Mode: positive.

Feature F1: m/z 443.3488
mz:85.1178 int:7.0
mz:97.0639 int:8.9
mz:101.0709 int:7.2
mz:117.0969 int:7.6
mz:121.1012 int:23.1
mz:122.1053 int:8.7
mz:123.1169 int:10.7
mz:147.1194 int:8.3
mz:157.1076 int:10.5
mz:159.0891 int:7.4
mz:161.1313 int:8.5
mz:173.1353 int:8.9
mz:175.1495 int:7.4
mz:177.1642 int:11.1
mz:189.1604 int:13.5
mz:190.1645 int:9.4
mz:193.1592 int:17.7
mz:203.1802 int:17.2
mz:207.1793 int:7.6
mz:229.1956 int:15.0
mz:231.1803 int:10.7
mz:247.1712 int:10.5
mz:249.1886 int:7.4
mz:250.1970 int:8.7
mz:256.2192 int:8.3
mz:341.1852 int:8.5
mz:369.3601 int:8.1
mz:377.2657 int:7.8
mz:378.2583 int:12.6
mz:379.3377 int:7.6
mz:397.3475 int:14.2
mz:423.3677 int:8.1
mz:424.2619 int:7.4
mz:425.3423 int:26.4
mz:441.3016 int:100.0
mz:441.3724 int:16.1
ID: Small ions: 123.1169 C9H15+, 121.1012 C9H13+, 101.0709 C4H9N2O+. Retention 9.1 min.

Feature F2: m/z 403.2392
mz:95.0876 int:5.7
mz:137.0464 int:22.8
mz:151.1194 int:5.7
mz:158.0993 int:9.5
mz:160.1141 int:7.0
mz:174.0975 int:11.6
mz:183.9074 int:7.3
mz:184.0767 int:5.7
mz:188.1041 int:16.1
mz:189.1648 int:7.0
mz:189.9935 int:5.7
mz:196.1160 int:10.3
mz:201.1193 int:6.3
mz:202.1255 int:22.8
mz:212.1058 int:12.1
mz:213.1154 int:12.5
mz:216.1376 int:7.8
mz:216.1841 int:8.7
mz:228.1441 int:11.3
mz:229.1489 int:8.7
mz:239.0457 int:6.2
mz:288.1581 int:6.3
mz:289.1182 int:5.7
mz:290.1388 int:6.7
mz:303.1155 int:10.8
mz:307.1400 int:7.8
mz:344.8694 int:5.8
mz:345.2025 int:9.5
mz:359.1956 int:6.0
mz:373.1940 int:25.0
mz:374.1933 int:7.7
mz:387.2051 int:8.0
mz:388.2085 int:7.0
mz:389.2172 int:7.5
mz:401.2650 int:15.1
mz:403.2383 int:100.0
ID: Ion formula probably C26H31N2O2+. Retention 9.1 min.

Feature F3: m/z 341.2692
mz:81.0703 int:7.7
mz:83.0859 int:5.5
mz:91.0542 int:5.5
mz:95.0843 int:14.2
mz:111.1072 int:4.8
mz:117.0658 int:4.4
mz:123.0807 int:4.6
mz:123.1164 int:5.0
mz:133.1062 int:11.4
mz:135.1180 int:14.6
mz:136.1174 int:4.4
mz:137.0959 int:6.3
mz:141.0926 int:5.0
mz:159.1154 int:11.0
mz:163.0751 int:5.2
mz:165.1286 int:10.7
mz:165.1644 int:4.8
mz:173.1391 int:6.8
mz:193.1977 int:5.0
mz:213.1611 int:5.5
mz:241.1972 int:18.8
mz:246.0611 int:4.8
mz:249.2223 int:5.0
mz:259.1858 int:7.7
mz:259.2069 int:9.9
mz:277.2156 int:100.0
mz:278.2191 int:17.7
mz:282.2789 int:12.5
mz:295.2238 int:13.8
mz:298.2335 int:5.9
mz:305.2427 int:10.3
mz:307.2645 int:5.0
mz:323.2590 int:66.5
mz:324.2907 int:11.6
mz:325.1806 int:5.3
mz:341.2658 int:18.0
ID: The ion is C20H37O4+. This scan alone may not settle the call. Retention 9.2 min.

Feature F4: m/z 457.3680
mz:91.0555 int:5.6 <C7H7+>
mz:103.0498 int:4.8
mz:135.1171 int:13.1 <C10H15+>
mz:137.1343 int:5.0
mz:147.1158 int:5.6
mz:148.1210 int:9.0
mz:149.1308 int:6.2
mz:153.0904 int:5.1
mz:161.1338 int:7.5 <C12H17+>
mz:163.1492 int:16.3 <C12H19+>
mz:177.1668 int:11.4
mz:187.1486 int:5.9 <C14H19+>
mz:189.1675 int:21.6
mz:191.1801 int:100.0 <C14H23+>
mz:192.1821 int:11.8
mz:203.1804 int:59.1 <C15H23+>
mz:204.1848 int:13.7
mz:205.1931 int:13.0
mz:207.1751 int:10.1 <C14H23O+>
mz:217.1954 int:11.0 <C16H25+>
mz:221.1877 int:7.5
mz:231.2130 int:7.7 <C17H27+>
mz:236.1761 int:6.0
mz:246.2365 int:5.5
mz:249.1849 int:41.4 <C16H25O2+>
mz:250.1859 int:8.9
mz:263.2379 int:9.7 <C18H31O+ (loss of C12H18O2)>
mz:391.3325 int:4.9
mz:393.3499 int:12.6
mz:395.2539 int:4.8
mz:439.3576 int:66.6 <C30H47O2+ (loss of H2O)>
mz:440.3559 int:22.6
mz:454.3835 int:5.5
mz:455.3134 int:7.5
mz:455.3590 int:10.8
mz:457.3687 int:6.2 <C30H49O3+ (precursor)>
ID: Tentatively Oleanolic acid, CC1(C)CCC2(C(=O)O)CCC3(C)C(=CCC4C5(C)CCC(O)C(C)(C)C5CCC43C)C2C1 or a related isomer (C30H48O3, [M+H]+). Likely class: Prenol lipids. (p = 0.65). Retention 9.2 min.
Structure candidates for C30H48O3 [M+H]+, most likely first: Oleanolic acid, CC1(C)CCC2(C(=O)O)CCC3(C)C(=CCC4C5(C)CCC(O)C(C)(C)C5CCC43C)C2C1: 20%; Ursolic acid, CC1CCC2(C(=O)O)CCC3(C)C(=CCC4C5(C)CCC(O)C(C)(C)C5CCC43C)C2C1C: 12%; Katonic acid, CC1(C(=O)O)CCC2(C)CCC3(C)C(=CCC4C5(C)CCC(O)C(C)(C)C5CCC43C)C2C1: 7%; Ursolic acid (Malol), CC1CC(C(=O)O)C2CCC3(C)C(=CCC4C5(C)CCC(O)C(C)(C)C5CCC43C)C2C1C: 5%; Oleanolic Acid (Caryophyllin), CC1(C)CC(C(=O)O)C2CCC3(C)C(=CCC4C5(C)CCC(O)C(C)(C)C5CCC43C)C2C1: 5%; none of these: 51%

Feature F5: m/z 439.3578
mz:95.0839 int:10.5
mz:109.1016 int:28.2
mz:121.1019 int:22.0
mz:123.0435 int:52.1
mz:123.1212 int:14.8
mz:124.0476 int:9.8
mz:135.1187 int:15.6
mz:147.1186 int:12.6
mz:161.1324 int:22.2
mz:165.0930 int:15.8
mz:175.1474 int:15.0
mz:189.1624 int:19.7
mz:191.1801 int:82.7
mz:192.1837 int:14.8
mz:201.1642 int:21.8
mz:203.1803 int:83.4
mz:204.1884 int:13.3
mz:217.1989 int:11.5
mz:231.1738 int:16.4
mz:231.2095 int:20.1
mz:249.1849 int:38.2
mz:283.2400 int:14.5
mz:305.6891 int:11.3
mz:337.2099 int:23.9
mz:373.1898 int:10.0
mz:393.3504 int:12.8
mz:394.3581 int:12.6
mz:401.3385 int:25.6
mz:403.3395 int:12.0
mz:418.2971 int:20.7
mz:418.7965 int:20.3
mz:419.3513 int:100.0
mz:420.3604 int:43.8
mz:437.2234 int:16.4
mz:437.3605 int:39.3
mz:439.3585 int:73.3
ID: The ion is C30H47O2+. Retention 9.2 min.

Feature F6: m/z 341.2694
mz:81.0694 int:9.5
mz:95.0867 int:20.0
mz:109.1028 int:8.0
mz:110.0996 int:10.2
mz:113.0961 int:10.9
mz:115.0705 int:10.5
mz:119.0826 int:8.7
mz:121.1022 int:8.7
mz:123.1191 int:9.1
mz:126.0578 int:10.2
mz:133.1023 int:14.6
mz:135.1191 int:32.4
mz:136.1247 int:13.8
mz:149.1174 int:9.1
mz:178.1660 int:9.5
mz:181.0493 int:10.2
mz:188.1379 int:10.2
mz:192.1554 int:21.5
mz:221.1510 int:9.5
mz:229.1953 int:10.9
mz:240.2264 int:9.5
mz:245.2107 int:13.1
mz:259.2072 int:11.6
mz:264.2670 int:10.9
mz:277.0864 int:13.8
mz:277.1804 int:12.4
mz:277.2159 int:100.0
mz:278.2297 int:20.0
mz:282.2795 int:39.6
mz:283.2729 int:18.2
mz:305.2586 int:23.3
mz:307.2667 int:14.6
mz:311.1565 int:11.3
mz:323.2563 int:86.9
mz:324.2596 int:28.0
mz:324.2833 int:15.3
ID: Ion formula probably C20H37O4+. Retention 9.2 min.

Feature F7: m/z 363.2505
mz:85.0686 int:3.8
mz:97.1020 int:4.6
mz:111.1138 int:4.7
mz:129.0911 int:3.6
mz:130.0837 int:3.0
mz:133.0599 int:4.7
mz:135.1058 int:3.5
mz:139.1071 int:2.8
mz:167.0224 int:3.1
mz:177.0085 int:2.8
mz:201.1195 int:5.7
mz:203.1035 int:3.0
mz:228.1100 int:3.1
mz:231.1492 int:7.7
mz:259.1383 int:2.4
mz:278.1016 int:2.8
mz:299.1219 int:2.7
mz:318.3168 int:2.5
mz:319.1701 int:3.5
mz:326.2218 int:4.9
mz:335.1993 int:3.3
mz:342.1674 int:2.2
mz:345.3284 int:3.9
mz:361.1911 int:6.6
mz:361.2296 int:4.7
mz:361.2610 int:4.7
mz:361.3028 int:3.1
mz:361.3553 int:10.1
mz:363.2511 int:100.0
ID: Ion formula probably C20H36NaO4+. This scan alone may not settle the call. Retention 9.2 min.

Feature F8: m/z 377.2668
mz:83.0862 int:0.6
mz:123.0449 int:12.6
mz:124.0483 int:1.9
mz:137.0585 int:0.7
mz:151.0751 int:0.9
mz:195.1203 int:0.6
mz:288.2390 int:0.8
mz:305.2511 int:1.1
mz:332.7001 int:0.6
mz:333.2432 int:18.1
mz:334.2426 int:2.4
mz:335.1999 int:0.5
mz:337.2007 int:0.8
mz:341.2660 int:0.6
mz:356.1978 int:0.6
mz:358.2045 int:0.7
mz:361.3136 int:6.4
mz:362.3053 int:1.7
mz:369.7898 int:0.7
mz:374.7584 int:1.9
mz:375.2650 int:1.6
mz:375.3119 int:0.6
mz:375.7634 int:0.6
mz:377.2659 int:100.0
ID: Ion formula probably C21H38NaO4+. This scan alone may not settle the call. Retention 9.2 min.

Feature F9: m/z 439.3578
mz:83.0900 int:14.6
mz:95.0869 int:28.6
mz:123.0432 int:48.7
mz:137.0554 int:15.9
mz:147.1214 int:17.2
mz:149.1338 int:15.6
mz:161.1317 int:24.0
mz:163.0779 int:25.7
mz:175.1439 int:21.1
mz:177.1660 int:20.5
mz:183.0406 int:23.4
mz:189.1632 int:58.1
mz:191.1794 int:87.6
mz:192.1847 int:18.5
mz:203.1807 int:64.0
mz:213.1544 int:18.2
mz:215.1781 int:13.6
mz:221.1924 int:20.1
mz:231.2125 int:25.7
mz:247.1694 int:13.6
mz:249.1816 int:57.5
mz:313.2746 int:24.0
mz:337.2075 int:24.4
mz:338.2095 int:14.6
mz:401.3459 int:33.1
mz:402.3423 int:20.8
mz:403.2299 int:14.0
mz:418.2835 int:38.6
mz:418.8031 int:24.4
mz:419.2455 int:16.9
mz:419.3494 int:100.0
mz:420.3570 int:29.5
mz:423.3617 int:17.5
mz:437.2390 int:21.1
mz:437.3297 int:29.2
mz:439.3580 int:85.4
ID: The ion is C30H47O2+. Some main peaks are unassigned, so the spectrum may be mixed. Retention 9.2 min.

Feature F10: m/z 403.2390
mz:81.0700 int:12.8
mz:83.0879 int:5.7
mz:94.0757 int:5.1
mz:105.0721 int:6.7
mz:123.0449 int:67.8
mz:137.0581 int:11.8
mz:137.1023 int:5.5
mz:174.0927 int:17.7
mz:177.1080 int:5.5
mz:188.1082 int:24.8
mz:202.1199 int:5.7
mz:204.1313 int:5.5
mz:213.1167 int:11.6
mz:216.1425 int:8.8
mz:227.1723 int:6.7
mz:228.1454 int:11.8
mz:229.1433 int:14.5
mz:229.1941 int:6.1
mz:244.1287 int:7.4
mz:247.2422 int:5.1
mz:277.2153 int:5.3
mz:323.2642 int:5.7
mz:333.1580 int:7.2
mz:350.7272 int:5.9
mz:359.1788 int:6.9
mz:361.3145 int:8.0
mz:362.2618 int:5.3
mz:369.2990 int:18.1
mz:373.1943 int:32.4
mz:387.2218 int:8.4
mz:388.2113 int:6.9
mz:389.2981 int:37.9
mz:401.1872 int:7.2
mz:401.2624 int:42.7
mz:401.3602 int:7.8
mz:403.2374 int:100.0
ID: Ion formula probably C26H31N2O2+. This scan alone may not settle the call. Retention 9.2 min.

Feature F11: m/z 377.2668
mz:79.0550 int:0.6
mz:107.0831 int:0.5
mz:111.0404 int:0.7
mz:111.1130 int:0.6
mz:121.0929 int:0.9
mz:123.0444 int:14.9 <C7H7O2+>
mz:124.0500 int:0.9
mz:149.0605 int:1.2 <C9H9O2+>
mz:167.0251 int:0.6
mz:175.1530 int:0.5
mz:195.1180 int:0.9
mz:305.2465 int:1.5 <C18H34NaO2+ (loss of C3H4O2)>
mz:316.3903 int:0.7
mz:333.1816 int:0.6
mz:333.2425 int:25.2
mz:333.7187 int:0.8
mz:334.2506 int:3.3
mz:335.2577 int:0.5
mz:361.3074 int:5.4
mz:362.2999 int:1.4
mz:362.3237 int:1.7
mz:368.2525 int:0.6
mz:374.7626 int:0.9
mz:375.2546 int:1.1
mz:375.3097 int:1.3
mz:377.2663 int:100.0 <C21H38NaO4+ (precursor)>
ID: Tentatively the lipid MG 18:2 (C21H38O4, [M+Na]+). (p = 0.55). Retention 9.2 min.

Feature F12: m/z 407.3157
mz:81.0724 int:2.1
mz:123.0444 int:71.6 <C7H7O2+>
mz:124.0461 int:3.5
mz:137.0599 int:4.4 <C8H9O2+>
mz:149.0647 int:2.8
mz:163.0737 int:2.6
mz:361.3096 int:7.8
mz:362.3135 int:3.6
mz:389.3055 int:100.0 <C25H41O3+ (loss of H2O)>
mz:390.3098 int:21.5
mz:391.3102 int:3.8
mz:407.3171 int:50.9 <C25H43O4+ (precursor)>
ID: Likely formula C25H42O4 ([M+H]+, ion C25H43O4+). This scan alone may not settle the call. (p = 0.78). Retention 9.2 min.

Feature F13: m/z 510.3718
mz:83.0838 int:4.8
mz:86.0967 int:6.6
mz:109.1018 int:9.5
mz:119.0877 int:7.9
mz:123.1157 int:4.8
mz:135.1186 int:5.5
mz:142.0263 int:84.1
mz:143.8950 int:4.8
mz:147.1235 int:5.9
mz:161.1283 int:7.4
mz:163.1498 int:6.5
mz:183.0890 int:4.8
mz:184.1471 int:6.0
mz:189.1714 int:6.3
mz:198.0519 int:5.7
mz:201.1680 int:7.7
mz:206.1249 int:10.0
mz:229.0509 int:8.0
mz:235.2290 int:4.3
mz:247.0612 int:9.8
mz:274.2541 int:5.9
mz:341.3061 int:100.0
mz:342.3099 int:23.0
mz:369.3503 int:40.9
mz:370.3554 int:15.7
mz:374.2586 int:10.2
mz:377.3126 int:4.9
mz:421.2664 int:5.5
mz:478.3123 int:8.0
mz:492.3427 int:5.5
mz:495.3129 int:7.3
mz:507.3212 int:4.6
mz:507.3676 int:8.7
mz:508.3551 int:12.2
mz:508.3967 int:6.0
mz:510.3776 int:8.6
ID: The ion is C29H53NO4P+. This scan alone may not settle the call. Retention 9.2 min.

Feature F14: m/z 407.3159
mz:95.0830 int:2.6
mz:123.0440 int:56.2 <C7H7O2+>
mz:124.0469 int:3.9
mz:137.0607 int:3.1
mz:163.0760 int:5.5 <C10H11O2+>
mz:183.0407 int:2.2
mz:361.3150 int:12.9
mz:362.3181 int:2.1
mz:371.2913 int:3.0
mz:389.3050 int:100.0 <C25H41O3+ (loss of H2O)>
mz:390.3067 int:28.9
mz:391.3165 int:2.3
mz:405.3271 int:2.6
mz:407.3148 int:73.0 <C25H43O4+ (precursor)>
ID: Likely formula C25H42O4 ([M+H]+, ion C25H43O4+). This scan alone may not settle the call. (p = 0.78). Retention 9.2 min.

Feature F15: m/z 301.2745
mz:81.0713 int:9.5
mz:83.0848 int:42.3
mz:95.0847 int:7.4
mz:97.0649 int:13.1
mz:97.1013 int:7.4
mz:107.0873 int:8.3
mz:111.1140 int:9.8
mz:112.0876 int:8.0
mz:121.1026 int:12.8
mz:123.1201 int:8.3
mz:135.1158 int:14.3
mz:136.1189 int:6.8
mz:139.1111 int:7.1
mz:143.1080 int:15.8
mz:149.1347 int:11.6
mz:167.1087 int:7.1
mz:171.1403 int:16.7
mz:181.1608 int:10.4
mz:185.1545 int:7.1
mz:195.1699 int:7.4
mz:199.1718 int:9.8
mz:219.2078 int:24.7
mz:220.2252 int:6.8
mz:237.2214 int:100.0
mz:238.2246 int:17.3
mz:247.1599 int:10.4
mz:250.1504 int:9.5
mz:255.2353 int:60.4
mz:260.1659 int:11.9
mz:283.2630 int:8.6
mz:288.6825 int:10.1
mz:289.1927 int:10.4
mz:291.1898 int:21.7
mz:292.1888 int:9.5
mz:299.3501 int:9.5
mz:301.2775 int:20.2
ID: The ion is C18H37O3+. This scan alone may not settle the call. Retention 9.2 min.

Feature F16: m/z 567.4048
mz:95.0835 int:2.6
mz:107.0860 int:2.7
mz:109.1036 int:3.3
mz:119.0852 int:2.5
mz:121.0996 int:2.6
mz:127.0411 int:4.0
mz:133.0985 int:2.7
mz:135.1158 int:2.1
mz:145.0504 int:10.6 <C6H9O4+>
mz:145.1008 int:3.8
mz:149.1340 int:3.9
mz:163.1456 int:3.0
mz:173.1293 int:4.1
mz:177.1659 int:3.9
mz:185.1326 int:2.0
mz:187.1538 int:2.5
mz:189.1647 int:3.9
mz:201.1638 int:8.9 <C15H21+>
mz:203.1804 int:14.2 <C15H23+>
mz:205.1966 int:2.2
mz:217.1966 int:3.3
mz:219.1726 int:3.8
mz:229.1942 int:4.1
mz:257.2195 int:2.7
mz:269.2265 int:5.6 <C20H29+>
mz:270.2285 int:2.0
mz:423.3631 int:100.0 <C30H47O+ (loss of C6H8O4)>
mz:423.4234 int:3.2
mz:424.3649 int:25.0
mz:425.3649 int:6.1
mz:545.3279 int:2.6
mz:563.3235 int:2.1
mz:565.2785 int:15.7
ID: Ion formula probably C36H55O5+. (p = 0.88). Retention 9.2 min.
Structure candidates for C36H56O6 [M+H-H2O]+, most likely first: CC1=C(O)C(=O)CC(OC2CC(C)(C)CC3C4=CCC5C6(C)CCC(O)C(C)(CO)C6CCC5(C)C4(C)CCC23C)O1: 14%; none of these: 86%

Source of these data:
Organism: Mus musculus
Instrument: maXis
Treatment: normal chow diet
Health: FVB none
Material: feces
Method: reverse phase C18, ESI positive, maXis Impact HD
Strain: FVB
Time: 5 months
Extract: ethanol-water (9:1)
Antibiotics: none
Dataset: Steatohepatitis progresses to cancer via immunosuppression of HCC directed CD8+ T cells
